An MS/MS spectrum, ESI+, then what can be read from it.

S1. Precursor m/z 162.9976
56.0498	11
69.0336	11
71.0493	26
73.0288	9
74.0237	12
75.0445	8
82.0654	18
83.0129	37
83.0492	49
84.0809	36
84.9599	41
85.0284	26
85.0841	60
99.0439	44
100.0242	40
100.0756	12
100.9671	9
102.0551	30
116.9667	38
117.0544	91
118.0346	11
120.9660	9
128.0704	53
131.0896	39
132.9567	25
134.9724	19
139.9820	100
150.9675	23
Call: Reads as inorganic or metal-containing ion. This scan alone may not settle the call. tR 14 s.
